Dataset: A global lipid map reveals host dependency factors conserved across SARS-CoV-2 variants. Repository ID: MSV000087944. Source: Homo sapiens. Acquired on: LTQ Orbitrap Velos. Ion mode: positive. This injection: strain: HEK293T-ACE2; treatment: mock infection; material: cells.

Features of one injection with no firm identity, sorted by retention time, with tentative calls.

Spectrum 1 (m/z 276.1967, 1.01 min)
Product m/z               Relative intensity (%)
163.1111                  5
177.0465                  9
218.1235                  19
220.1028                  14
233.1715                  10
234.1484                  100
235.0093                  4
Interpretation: The ion is C17H26NO2+.

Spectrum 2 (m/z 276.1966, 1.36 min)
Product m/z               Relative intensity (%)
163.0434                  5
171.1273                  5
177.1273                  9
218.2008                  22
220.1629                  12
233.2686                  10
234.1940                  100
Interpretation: Tentative composition C17H26NO2+. Much of the strong signal is not assigned to this ion.

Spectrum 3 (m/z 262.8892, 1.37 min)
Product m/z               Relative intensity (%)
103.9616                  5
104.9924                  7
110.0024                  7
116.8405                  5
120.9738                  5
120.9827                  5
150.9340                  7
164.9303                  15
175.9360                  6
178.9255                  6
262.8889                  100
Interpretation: Likely inorganic or metal-containing ion.

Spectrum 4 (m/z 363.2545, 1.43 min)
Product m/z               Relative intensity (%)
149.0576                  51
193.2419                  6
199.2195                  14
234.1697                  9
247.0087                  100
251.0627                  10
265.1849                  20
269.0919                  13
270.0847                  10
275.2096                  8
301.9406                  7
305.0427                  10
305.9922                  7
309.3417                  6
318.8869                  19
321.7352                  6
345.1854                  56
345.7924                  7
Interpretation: The ion is C22H35O4+. A better scan would help confirm this. Much of the strong signal is not assigned to this ion.

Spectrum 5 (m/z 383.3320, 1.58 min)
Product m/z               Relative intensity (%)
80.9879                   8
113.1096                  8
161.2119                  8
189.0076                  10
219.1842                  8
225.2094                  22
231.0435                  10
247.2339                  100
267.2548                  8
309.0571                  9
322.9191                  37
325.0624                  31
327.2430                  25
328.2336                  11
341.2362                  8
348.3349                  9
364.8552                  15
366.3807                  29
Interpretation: Tentative composition C27H43O+. A better scan would help confirm this. Much of the strong signal is not assigned to this ion.

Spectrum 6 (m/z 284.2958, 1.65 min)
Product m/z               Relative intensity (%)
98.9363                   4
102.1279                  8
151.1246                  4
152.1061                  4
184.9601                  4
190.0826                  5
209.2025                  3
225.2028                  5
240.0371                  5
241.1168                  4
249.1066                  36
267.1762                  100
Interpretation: Tentative composition C18H38NO+. Much of the strong signal is not assigned to this ion.

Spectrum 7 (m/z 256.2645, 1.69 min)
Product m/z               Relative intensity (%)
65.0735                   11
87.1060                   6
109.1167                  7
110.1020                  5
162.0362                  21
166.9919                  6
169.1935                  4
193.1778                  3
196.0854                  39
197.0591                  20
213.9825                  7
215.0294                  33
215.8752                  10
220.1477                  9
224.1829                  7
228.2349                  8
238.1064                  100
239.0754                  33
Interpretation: Tentative composition C16H34NO+. A better scan would help confirm this. Much of the strong signal is not assigned to this ion.

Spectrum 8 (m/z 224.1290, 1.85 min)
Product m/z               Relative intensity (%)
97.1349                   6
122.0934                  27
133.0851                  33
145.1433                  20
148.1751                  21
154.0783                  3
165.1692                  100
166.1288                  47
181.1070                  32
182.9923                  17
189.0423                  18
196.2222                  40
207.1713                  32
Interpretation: Tentative composition C12H18NO3+. A better scan would help confirm this. Much of the strong signal is not assigned to this ion.
